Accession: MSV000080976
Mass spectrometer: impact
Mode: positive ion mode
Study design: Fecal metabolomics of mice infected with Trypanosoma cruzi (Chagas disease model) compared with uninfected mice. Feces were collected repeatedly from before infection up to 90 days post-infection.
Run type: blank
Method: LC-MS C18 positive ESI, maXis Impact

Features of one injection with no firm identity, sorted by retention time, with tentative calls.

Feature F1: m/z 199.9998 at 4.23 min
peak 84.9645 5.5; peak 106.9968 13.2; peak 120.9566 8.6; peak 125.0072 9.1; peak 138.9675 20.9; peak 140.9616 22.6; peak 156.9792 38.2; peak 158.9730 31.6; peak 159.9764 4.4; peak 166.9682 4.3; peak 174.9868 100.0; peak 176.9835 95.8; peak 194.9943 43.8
Likely inorganic or metal-containing ion. (p = 0.80)

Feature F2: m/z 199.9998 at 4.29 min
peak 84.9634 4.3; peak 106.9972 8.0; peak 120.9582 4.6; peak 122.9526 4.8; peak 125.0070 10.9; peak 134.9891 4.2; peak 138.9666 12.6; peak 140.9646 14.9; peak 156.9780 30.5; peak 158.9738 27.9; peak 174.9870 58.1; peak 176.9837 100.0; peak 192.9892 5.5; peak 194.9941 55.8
Likely inorganic or metal-containing ion. (p = 0.80)

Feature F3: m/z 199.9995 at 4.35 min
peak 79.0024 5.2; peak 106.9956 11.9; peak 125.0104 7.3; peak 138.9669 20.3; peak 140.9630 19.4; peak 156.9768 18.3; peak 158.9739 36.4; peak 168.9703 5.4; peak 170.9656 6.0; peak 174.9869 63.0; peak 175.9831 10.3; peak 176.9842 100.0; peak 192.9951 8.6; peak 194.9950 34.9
Likely inorganic or metal-containing ion. (p = 0.80)

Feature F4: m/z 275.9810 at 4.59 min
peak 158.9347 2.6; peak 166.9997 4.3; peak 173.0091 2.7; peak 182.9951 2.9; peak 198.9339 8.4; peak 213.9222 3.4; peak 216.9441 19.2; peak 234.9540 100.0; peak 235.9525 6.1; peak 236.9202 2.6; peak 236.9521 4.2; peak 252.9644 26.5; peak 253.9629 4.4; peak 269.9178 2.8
Likely inorganic or metal-containing ion. (p = 0.80)

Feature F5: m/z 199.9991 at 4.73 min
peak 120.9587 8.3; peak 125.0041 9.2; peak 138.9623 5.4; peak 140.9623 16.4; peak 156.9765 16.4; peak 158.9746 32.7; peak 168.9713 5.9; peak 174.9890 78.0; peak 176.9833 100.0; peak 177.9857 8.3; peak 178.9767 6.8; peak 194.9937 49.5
Likely inorganic or metal-containing ion. (p = 0.80)

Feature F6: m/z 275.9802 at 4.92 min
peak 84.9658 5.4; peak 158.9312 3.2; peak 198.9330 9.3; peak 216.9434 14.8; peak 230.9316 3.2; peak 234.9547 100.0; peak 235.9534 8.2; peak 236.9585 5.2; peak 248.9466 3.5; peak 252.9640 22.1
Likely inorganic or metal-containing ion. (p = 0.80)

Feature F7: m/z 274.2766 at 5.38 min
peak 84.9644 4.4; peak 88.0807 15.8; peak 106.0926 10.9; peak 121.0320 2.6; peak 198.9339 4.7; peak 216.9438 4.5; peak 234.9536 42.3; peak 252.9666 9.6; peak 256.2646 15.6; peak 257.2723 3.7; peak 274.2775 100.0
Composition C16H36NO2+; not identified further. A better scan would help confirm this.

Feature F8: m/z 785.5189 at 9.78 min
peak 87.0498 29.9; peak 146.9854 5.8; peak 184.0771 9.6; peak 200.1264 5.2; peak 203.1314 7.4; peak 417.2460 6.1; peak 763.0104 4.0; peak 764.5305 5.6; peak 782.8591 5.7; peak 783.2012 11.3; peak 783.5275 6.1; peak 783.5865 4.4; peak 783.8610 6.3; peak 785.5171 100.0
Best ion formula, uncertain: C41H74N2O10P+. A better scan would help confirm this.

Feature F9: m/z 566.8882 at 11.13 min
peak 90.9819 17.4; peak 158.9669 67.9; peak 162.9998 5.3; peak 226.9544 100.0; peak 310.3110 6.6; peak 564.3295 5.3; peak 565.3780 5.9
Likely inorganic or metal-containing ion. (p = 0.80)

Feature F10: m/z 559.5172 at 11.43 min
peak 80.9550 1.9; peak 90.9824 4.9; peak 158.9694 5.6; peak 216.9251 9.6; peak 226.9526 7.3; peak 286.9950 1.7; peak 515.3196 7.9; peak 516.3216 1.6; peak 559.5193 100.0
Likely inorganic or metal-containing ion. (p = 0.80)

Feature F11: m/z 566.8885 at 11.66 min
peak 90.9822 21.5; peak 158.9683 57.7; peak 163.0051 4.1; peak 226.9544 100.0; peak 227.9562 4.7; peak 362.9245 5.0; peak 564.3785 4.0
Likely inorganic or metal-containing ion. (p = 0.80)
